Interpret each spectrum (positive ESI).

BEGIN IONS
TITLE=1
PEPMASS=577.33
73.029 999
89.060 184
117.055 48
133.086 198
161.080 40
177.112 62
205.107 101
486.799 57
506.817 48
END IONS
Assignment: By mass alone: 89.060 C4H9O2+, 73.029 C3H5O2+. Often a marker: 89.060 (polyethylene glycol unit); isomers are possible. No formula scored well. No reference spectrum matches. Observed at 668 s.

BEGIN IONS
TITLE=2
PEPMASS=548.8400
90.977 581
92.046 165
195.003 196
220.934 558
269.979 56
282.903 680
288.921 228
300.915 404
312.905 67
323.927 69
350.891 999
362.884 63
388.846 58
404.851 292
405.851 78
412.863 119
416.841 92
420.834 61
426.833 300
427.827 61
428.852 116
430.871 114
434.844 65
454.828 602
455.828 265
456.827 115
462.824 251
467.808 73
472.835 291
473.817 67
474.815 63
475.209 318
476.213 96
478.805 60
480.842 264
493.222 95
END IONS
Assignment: Likely inorganic or metal-containing ion. Observed at 665 s.

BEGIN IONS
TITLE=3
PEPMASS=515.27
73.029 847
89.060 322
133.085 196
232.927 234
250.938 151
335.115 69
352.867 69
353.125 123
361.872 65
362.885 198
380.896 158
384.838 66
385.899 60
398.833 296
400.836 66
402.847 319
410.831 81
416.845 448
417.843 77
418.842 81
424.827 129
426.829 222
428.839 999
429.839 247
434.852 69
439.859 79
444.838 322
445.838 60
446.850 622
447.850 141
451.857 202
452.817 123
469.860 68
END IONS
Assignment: By mass alone: 89.060 C4H9O2+, 73.029 C3H5O2+. Often a marker: 89.060 (polyethylene glycol unit); isomers are possible. No formula scored well. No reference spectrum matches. Observed at 666 s.

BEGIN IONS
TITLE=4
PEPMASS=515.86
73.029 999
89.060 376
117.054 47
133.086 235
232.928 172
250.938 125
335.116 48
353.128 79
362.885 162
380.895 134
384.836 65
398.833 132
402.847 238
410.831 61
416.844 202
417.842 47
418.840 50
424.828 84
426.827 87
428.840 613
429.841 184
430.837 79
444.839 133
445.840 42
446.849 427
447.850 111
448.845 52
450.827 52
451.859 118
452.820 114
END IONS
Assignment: Likely inorganic or metal-containing ion. Observed at 664 s.

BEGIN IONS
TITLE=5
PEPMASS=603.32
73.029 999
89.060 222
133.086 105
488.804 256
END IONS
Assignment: By mass alone: 89.060 C4H9O2+, 73.029 C3H5O2+. Often a marker: 89.060 (polyethylene glycol unit); isomers are possible. No formula scored well. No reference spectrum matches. Observed at 671 s.

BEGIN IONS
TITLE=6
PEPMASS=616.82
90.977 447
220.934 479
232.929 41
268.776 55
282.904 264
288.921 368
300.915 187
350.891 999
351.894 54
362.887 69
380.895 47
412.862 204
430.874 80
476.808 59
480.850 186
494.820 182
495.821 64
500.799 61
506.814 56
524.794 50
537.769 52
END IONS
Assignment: Likely inorganic or metal-containing ion. Observed at 669 s.

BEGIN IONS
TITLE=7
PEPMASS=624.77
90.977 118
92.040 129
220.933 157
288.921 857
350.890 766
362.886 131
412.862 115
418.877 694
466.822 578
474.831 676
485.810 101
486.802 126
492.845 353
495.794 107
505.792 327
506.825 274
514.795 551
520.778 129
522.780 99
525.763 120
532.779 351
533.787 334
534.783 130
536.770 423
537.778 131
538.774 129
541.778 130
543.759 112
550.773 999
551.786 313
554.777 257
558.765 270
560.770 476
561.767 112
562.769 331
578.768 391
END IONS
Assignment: Likely inorganic or metal-containing ion. Observed at 663 s.

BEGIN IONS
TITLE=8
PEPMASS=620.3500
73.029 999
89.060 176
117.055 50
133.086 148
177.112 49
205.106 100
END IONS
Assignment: By mass alone: 117.055 C5H9O3+, 89.060 C4H9O2+, 73.029 C3H5O2+. Often a marker: 89.060 (polyethylene glycol unit); isomers are possible. No formula scored well. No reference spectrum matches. Observed at 670 s.

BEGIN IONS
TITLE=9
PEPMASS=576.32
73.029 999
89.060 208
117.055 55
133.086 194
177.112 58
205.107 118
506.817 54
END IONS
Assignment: By mass alone: 117.055 C5H9O3+, 89.060 C4H9O2+, 73.029 C3H5O2+. Often a marker: 89.060 (polyethylene glycol unit); isomers are possible. No formula scored well. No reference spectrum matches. Observed at 665 s.

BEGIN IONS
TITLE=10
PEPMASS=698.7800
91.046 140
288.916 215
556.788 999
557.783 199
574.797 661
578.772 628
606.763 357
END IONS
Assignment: Likely inorganic or metal-containing ion. Observed at 666 s.

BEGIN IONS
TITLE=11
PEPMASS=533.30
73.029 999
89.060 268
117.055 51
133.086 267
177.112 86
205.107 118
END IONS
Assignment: By mass alone: 117.055 C5H9O3+, 89.060 C4H9O2+, 73.029 C3H5O2+. Often a marker: 89.060 (polyethylene glycol unit); isomers are possible. No formula scored well. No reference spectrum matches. Observed at 663 s.

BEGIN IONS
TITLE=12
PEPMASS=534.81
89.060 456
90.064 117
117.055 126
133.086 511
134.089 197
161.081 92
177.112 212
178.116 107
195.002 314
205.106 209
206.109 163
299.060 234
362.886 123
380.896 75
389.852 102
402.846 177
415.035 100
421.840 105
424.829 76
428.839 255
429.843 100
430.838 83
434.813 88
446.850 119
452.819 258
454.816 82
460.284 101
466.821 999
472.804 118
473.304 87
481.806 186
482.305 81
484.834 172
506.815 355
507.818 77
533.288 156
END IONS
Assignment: Likely inorganic or metal-containing ion. This scan alone may not settle the call. Observed at 663 s.

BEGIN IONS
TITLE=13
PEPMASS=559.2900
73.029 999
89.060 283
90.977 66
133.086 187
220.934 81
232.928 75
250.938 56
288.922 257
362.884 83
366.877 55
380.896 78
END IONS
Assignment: By mass alone: 89.060 C4H9O2+, 73.029 C3H5O2+. Often a marker: 89.060 (polyethylene glycol unit); isomers are possible. No formula scored well. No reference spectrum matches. Observed at 669 s.

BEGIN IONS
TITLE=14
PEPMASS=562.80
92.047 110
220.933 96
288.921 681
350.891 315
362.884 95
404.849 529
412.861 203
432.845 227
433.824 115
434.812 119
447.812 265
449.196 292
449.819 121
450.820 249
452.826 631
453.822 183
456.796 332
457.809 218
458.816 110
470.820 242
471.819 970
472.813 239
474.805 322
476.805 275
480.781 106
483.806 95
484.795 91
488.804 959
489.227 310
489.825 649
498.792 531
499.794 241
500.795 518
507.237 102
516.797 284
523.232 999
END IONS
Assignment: No formula scored well. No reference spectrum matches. Observed at 673 s.

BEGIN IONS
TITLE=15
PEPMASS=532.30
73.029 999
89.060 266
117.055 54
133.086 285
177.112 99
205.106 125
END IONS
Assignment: By mass alone: 117.055 C5H9O3+, 89.060 C4H9O2+, 73.029 C3H5O2+. Often a marker: 89.060 (polyethylene glycol unit); isomers are possible. No formula scored well. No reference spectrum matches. Observed at 662 s.

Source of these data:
Species: Nostoc punctiforme
Acquired on: Q Exactive
Preparation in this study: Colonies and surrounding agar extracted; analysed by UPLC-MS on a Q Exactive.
Genotype: pks2 knockout
Extract: colony and surrounding agar
Strain: ATCC 29133 (PCC 73102)
Project: Nostoc punctiforme ATCC 29133
